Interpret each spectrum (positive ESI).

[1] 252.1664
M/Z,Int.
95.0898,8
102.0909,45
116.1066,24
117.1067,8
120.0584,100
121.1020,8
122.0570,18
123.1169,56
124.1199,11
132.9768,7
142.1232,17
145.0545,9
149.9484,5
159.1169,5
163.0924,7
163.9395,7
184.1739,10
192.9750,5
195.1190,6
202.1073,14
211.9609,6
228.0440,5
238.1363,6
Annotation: Fragments with one fitting formula: 123.1169 C9H15+. Elutes at 165 s.

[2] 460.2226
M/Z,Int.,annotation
99.0302,5,
102.0937,15,
103.1014,5,
110.1040,3,
115.0399,5,C5H7O3+
116.9880,3,
121.0827,3,
123.1225,8,
145.0532,17,C9H7NO+•
146.1244,3,
159.0656,10,C7H11O4+
175.1100,3,C10H16NaO+
177.0905,3,
184.1673,3,
195.0261,3,
207.0758,3,
207.1016,4,C12H15O3+
215.1034,3,C9H15N2O4+
220.1208,8,C12H16N2O2+•
240.0519,3,
246.1346,48,C12H19N2NaO2+•
247.1347,14,C15H19O3+
260.1485,41,
261.1528,8,
263.0794,3,C14H12N2NaO2+
269.1066,3,C17H14N2Na+
272.1437,4,
300.8713,3,
314.8484,3,
339.1883,3,C24H23N2+
358.2383,3,
367.0825,3,
460.2208,100,C25H31N3NaO4+ (precursor)
Annotation: [M+Na]+ of C25H31N3O4; best candidate, uncertain: Dicoumaroyl Spermidine, O=C(C=Cc1ccc(O)cc1)NCCCCNCCCNC(=O)C=Cc1ccc(O)cc1. This ion alone may not settle the call. Elutes at 188 s.

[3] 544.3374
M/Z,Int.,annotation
104.1085,29,C5H14NO+
146.9823,34,C2H5NaO4P+
147.9747,3,
247.1335,3,
269.1079,2,
319.2294,4,
320.2272,2,
339.2884,24,
340.2897,4,
341.2059,3,
353.1906,2,
361.2735,4,
441.2538,3,
485.1912,3,
485.2634,100,C23H43NaO7P+
486.2664,25,
487.2817,3,
Annotation: C26H52NNaO7P+; most likely C26H52NO7P as [M+Na]+. No structure assigned. Class: Glycerophospholipids. Elutes at 369 s.

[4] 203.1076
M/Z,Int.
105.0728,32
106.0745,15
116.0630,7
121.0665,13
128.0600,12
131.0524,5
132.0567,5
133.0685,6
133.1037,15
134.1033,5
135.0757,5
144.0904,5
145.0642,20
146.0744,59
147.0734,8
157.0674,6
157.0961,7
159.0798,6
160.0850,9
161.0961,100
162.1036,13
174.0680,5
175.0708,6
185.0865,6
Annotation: Tentative composition C13H15O2+. This spectrum alone may not be enough to confirm it. Much of the strong signal is not assigned to this ion. Elutes at 373 s.

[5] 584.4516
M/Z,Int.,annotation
101.0255,5,
102.0924,11,C5H12NO+
105.0707,3,
111.1067,3,
123.1182,10,C9H15+
128.1066,5,C7H14NO+
138.0446,3,
145.0501,7,C6H9O4+
158.1124,4,
162.9962,2,
197.1281,6,
203.1500,3,
204.1461,3,
206.1091,2,
220.1163,3,
223.2091,3,
234.1464,2,
249.1481,3,
283.2220,4,
283.2675,37,
284.2603,15,C17H34NO2+
285.2735,2,
298.2762,2,
300.2798,4,
301.2930,3,
315.2070,2,
323.2839,3,
340.2761,5,
340.3203,100,C21H42NO2+
341.3261,20,
342.3320,3,
366.3257,6,
393.9728,5,
451.1707,2,
455.9976,3,
558.0042,8,
Annotation: Tentative composition C33H62NO7+. Elutes at 408 s.

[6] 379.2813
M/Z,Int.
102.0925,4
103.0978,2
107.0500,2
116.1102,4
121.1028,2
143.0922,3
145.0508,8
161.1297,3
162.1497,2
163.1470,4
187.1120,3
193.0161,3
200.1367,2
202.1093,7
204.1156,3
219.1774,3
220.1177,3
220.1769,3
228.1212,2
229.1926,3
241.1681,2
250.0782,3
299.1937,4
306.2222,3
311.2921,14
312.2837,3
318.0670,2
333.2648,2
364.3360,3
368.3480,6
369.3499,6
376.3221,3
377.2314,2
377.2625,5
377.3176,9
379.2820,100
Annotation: Tentative composition C21H40NaO4+. This ion alone may not settle the call. Elutes at 445 s.

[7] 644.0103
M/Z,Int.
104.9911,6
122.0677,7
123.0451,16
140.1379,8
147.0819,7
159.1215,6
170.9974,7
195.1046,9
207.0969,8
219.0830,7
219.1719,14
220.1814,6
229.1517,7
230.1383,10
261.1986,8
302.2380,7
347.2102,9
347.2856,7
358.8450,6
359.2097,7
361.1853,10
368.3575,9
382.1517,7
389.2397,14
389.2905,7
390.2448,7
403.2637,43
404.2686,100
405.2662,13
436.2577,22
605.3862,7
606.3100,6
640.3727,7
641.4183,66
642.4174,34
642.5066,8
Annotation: Fragments with one fitting formula: 123.0451 C7H7O2+. Elutes at 465 s.

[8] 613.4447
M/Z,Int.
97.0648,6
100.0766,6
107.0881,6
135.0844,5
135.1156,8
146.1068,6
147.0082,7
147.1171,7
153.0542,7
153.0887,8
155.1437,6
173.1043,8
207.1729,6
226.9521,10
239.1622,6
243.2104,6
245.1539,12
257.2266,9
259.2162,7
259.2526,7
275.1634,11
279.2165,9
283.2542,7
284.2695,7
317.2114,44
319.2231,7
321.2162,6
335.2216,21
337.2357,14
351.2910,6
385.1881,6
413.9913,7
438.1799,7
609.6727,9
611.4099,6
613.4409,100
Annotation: Fragments with one fitting formula: 147.1171 C11H15+, 100.0766 C5H10NO+. Elutes at 483 s.

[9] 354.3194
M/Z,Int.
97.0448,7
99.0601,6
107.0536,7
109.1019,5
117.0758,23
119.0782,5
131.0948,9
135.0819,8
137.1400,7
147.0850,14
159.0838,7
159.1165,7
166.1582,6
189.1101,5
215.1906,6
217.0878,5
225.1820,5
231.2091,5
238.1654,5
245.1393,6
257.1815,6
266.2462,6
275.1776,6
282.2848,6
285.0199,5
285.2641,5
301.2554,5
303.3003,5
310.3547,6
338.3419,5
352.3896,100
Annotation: Fragments with one fitting formula: 135.0819 C9H11O+, 109.1019 C8H13+. Elutes at 483 s.

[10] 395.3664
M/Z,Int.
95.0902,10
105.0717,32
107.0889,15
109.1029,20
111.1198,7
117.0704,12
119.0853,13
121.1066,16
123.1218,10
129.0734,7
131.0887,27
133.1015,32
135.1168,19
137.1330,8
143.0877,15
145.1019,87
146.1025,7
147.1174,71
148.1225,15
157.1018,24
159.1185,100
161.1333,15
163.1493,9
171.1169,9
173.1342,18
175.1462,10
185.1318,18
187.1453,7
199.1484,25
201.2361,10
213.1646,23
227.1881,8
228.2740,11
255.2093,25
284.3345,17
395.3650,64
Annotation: Fragments with one fitting formula: 173.1342 C13H17+, 171.1169 C13H15+, 163.1493 C12H19+, 161.1333 C12H17+, 157.1018 C12H13+, 147.1174 C11H15+, 145.1019 C11H13+, 137.1330 C10H17+, 135.1168 C10H15+, 133.1015 C10H13+, 119.0853 C9H11+, 117.0704 C9H9+. Elutes at 507 s.

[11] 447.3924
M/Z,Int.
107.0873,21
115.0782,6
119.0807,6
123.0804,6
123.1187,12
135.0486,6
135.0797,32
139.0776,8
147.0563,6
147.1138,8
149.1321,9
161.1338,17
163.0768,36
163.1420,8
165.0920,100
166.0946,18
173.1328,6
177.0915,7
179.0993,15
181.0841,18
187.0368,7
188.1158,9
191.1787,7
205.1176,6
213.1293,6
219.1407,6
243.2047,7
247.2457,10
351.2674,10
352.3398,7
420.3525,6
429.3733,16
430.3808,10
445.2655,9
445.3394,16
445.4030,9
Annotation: Fragments with one fitting formula: 173.1328 C13H17+, 161.1338 C12H17+. Elutes at 569 s.

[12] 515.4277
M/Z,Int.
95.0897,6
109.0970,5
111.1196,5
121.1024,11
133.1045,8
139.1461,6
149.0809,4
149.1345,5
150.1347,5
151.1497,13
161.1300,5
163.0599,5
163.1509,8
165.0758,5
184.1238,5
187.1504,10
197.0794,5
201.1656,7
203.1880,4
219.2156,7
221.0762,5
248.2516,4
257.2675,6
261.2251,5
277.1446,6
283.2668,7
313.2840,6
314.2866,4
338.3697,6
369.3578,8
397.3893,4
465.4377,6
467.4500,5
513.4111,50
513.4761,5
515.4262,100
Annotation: Tentative composition C34H59OS+. Elutes at 633 s.

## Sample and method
Species named by the depositors: Trachymyrmex septentrionalis
MS platform: maXis
Run details: method: C18 reversed phase, ESI positive, maXis Q-TOF; extract: dichloromethane:methanol 2:1; material: corn flour
Dataset: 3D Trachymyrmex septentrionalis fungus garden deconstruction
